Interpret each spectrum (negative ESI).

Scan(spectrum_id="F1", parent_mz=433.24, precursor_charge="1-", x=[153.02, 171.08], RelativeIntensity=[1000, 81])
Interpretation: Tentative composition C21H38O7P-. A better scan would help confirm this. Observed at 30.4 min. Collision energy 35.

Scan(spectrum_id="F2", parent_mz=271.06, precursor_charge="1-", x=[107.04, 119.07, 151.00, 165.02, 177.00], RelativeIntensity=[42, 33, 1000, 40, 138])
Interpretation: Tentative composition C15H11O5-. A better scan would help confirm this. Observed at 30.4 min. Collision energy 35.

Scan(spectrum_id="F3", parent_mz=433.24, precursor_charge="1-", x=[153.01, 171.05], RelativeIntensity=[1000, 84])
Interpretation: Tentative composition C21H38O7P-. A better scan would help confirm this. Observed at 30.4 min. Collision energy 35.

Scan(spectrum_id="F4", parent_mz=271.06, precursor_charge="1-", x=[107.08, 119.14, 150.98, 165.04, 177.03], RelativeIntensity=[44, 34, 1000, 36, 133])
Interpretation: Tentative composition C15H11O5-. A better scan would help confirm this. Observed at 30.5 min. Collision energy 35.

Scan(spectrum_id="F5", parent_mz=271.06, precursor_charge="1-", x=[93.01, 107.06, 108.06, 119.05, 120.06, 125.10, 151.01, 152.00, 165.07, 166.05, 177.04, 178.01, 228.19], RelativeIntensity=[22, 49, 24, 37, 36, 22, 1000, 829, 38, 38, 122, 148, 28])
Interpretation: Tentative composition C15H11O5-. A better scan would help confirm this. Observed at 30.5 min. Collision energy 35.

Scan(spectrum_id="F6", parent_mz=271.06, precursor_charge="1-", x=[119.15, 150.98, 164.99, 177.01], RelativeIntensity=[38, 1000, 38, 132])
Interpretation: Tentative composition C15H11O5-. A better scan would help confirm this. Observed at 30.5 min. Collision energy 35.

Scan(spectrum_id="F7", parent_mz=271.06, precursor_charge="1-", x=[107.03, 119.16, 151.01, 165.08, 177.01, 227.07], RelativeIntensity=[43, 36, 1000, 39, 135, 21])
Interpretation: Tentative composition C15H11O5-. A better scan would help confirm this. Observed at 30.5 min. Collision energy 35.

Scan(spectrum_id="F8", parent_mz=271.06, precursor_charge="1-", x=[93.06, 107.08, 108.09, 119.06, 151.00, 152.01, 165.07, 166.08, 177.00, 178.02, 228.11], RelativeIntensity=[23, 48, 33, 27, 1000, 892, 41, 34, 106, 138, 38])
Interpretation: Tentative composition C15H11O5-. Observed at 30.6 min. Collision energy 35.

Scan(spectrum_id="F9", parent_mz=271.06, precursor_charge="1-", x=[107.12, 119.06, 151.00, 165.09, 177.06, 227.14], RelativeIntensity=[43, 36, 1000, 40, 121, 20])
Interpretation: Tentative composition C15H11O5-. A better scan would help confirm this. Observed at 30.6 min. Collision energy 35.

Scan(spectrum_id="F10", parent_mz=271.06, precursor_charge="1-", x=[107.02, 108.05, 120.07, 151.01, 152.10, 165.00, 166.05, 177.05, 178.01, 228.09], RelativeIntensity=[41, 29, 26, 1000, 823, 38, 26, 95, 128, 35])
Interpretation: Tentative composition C15H11O5-. Observed at 30.6 min. Collision energy 35.

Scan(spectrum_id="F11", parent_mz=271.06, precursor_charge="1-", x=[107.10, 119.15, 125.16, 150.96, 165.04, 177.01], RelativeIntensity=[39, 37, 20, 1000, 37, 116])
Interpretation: Tentative composition C15H11O5-. A better scan would help confirm this. Observed at 30.6 min. Collision energy 35.

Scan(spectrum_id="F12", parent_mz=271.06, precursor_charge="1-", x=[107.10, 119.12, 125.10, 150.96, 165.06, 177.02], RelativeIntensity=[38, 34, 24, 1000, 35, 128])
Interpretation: Tentative composition C15H11O5-. A better scan would help confirm this. Observed at 30.6 min. Collision energy 35.

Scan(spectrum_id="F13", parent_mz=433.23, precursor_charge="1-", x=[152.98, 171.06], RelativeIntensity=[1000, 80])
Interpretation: Tentative composition C21H38O7P-. A better scan would help confirm this. Observed at 30.7 min. Collision energy 35.

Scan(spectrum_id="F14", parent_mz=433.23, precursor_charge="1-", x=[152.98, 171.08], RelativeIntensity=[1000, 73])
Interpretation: Tentative composition C21H38O7P-. A better scan would help confirm this. Observed at 30.7 min. Collision energy 35.

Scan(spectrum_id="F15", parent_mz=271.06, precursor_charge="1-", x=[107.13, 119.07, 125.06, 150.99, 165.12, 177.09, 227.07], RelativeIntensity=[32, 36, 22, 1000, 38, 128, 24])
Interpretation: Tentative composition C15H11O5-. A better scan would help confirm this. Observed at 30.7 min. Collision energy 35.

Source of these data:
Listed for the study as a whole: Jatropha curcas, blank sample
MS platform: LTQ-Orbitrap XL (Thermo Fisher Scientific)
This injection: isolate: KDRI2022_SE15_JC0001; tissue: fruit; dev stage: stage 1 (female flower-buds)
Title: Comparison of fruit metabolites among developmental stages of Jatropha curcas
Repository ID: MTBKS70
